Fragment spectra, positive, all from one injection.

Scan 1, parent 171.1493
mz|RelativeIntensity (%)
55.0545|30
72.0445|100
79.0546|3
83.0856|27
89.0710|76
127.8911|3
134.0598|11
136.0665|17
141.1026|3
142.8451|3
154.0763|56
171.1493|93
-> [M+H]+ of C9H18N2O; best candidate, uncertain: 3-Cyclohexyl-1,1-dimethylurea, CN(C)C(=O)NC1CCCCC1. Estimated probability 0.56. Retention 481 s. Energy setting: 57.
Peaks: 55.0545 = C4H7+ (C5H12N2O lost) | 72.0445 = C3H6NO+ (C6H13N lost) | 83.0856 = C6H11+ (C3H8N2O lost) | 89.0710 = C3H9N2O+ (C6H10 lost) | 171.1493 = precursor
Ranked candidates for C9H18N2O [M+H]+: 3-Cyclohexyl-1,1-dimethylurea, CN(C)C(=O)NC1CCCCC1: 0.56 | N,N,4,4,6-pentamethyl-5,6-dihydro-1,3-oxazin-2-amine, CC1CC(C)(C)N=C(N(C)C)O1: 0.04 | none of these: 0.40

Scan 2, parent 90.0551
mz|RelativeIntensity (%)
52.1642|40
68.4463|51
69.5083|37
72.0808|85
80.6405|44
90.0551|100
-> Composition C3H8NO2+; not identified further. A better scan would help confirm this. Much of the strong signal is not assigned to this ion. Retention 484 s. Energy setting: 57.

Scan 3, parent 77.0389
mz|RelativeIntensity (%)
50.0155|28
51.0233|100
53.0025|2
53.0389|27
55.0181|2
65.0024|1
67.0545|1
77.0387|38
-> Best ion formula, uncertain: C6H5+. May be an in-source fragment. Estimated probability 0.67. Retention 484 s. Energy setting: 57.
Peaks: 50.0155 = C4H2+• | 51.0233 = C4H3+ (C2H2 lost) | 77.0387 = precursor

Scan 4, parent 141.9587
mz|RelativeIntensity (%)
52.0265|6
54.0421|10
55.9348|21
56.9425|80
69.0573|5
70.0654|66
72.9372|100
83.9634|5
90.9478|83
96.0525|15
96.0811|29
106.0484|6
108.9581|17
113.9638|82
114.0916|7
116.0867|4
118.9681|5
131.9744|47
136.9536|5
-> Likely inorganic or metal-containing ion. Estimated probability 0.80. Retention 485 s. Energy setting: 57.

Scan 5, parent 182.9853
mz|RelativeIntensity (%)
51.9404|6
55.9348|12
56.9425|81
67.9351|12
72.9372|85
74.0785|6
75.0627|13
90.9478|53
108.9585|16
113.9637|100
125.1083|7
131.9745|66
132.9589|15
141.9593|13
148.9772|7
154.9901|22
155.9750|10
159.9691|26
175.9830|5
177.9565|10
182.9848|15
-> Likely inorganic or metal-containing ion. Estimated probability 0.80. Retention 486 s. Energy setting: 57.

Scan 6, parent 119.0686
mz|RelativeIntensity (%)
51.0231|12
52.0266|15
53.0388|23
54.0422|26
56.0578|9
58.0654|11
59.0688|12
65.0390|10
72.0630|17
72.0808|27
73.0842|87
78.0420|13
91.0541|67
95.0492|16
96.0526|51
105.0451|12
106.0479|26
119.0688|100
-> Composition C8H8N+; not identified further. The selected precursor is its M+1 isotope peak. Retention 487 s. Energy setting: 57.

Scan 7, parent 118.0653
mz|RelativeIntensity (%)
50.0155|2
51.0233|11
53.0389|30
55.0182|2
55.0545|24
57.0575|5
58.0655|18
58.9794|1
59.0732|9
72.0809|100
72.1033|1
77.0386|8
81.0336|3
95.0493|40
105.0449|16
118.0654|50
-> Composition C8H8N+; not identified further. Retention 487 s. Energy setting: 57.

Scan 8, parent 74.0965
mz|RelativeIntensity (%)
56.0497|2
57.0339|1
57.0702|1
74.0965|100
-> Best ion formula, uncertain: C4H12N+. Retention 487 s. Energy setting: 57.

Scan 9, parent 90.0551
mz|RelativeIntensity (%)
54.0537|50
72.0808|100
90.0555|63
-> Composition C3H8NO2+; not identified further. A better scan would help confirm this. Retention 488 s. Energy setting: 57.

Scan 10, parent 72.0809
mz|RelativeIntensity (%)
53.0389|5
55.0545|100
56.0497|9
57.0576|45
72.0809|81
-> Likely formula C4H9N ([M+H]+, ion C4H10N+). Estimated probability 0.91. Retention 488 s. Energy setting: 57.
Peaks: 55.0545 = C4H7+ (NH3 lost) | 56.0497 = C3H6N+ (CH4 lost) | 72.0809 = precursor
Ranked candidates: Pyrrolidine, C1CCNC1 as [M+H]+: 0.42 | 1-amino-2-methylpropan-2-ol, CC(C)(O)CN as [M+H-H2O]+: 0.05 | none of these: 0.53

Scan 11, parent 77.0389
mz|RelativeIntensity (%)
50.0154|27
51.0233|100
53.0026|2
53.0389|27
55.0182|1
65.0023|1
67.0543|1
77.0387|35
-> Best ion formula, uncertain: C6H5+. May be an in-source fragment. Estimated probability 0.67. Retention 489 s. Energy setting: 57.
Peaks: 50.0154 = C4H2+• | 51.0233 = C4H3+ (C2H2 lost) | 77.0387 = precursor

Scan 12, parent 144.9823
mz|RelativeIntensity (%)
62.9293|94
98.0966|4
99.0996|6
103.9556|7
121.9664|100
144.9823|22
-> Likely inorganic or metal-containing ion. Estimated probability 0.80. Retention 489 s. Energy setting: 57.

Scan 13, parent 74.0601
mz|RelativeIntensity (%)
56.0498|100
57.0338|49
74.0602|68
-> Likely formula C3H7NO ([M+H]+, ion C3H8NO+). Estimated probability 0.89. Retention 492 s. Energy setting: 57.
Peaks: 56.0498 = C3H6N+ (H2O lost) | 57.0338 = C3H5O+ (NH3 lost) | 74.0602 = precursor
Ranked candidates for C3H7NO [M+H]+: Aminoacetone, CC(=O)CN: 0.19 | Propanamide, CCC(N)=O: 0.09 | 2-aminoprop-2-en-1-ol, C=C(N)CO: 0.03 | none of these: 0.69

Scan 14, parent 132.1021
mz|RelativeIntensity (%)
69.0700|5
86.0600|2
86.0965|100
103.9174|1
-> Tentatively Isoleucine, CCC(C)C(N)C(=O)O or a related isomer (C6H13NO2, [M+H]+). Likely class: Carboxylic acids and derivatives. Estimated probability 0.53. Retention 492 s. Energy setting: 57.
Peaks: 69.0700 = C5H9+ (CH5NO2 lost) | 86.0965 = C5H12N+ (CH2O2 lost)
Ranked candidates for C6H13NO2 [M+H]+: Isoleucine, CCC(C)C(N)C(=O)O: 0.53 | Leucine, CC(C)CC(N)C(=O)O: 0.09 | Norleucine, CCCCC(N)C(=O)O: 0.03 | none of these: 0.35

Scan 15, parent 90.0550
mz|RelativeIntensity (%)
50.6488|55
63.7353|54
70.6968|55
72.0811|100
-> Composition C3H8NO2+; not identified further. A better scan would help confirm this. Much of the strong signal is not assigned to this ion. Retention 492 s. Energy setting: 57.

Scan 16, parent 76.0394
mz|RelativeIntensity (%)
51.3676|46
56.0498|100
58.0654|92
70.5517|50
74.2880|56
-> Composition C2H6NO2+; not identified further. A better scan would help confirm this. Much of the strong signal is not assigned to this ion. Retention 493 s. Energy setting: 57.

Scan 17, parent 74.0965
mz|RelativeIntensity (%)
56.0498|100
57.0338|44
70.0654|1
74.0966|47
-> Composition C4H12N+; not identified further. A better scan would help confirm this. Much of the strong signal is not assigned to this ion. The spectrum may be mixed. Retention 493 s. Energy setting: 57.

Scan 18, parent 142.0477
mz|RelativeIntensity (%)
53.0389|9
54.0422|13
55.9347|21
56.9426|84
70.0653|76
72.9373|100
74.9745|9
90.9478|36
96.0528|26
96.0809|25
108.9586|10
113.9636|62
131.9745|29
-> Best ion formula, uncertain: C4H9NNaO3+. Much of the strong signal is not assigned to this ion. Retention 493 s. Energy setting: 57.

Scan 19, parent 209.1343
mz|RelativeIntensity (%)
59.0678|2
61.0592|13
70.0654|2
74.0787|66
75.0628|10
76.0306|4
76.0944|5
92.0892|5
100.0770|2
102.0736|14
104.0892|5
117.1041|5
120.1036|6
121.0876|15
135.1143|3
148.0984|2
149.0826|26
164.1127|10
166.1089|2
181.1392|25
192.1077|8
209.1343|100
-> Mass differences fit NH3 to 192.1077, CO to 181.1392, CH3NO to 164.1127. No formula scored well. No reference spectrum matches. Retention 494 s. Energy setting: 57.

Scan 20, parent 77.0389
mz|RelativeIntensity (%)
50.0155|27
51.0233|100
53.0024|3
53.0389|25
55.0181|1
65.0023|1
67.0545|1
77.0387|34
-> Composition C6H5+; not identified further. May be an in-source fragment. Estimated probability 0.91. Retention 495 s. Energy setting: 57.
Peaks: 50.0155 = C4H2+• | 51.0233 = C4H3+ (C2H2 lost) | 77.0387 = precursor

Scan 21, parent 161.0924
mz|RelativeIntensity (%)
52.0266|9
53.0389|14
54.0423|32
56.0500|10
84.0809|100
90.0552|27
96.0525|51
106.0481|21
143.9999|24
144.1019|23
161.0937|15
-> By mass alone: 90.0552 C3H8NO2+, 84.0809 C5H10N+, 56.0500 C3H6N+, 53.0389 C4H5+. Commonly read as 84.0809 (lysine or pipecolate immonium), though other structures fit. No formula scored well. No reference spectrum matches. Retention 496 s. Energy setting: 57.

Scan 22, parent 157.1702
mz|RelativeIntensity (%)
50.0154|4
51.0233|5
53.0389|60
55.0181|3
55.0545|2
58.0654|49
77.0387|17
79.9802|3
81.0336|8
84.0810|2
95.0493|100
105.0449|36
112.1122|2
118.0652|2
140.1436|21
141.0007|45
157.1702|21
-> Likely formula C9H20N2 ([M+H]+, ion C9H21N2+). Much of the strong signal is not assigned to this ion. Retention 496 s. Energy setting: 57.

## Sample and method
Organism listed for the study: Eggerthella lenta
Acquired on: Thermo Q Exactive HF hybrid Orbitrap
Run details: time: 44; arg group: HR; strain: 2243; sample: HR_2243_TP3i_3; time point: TP3; material: Bacterial culture supernatant
Data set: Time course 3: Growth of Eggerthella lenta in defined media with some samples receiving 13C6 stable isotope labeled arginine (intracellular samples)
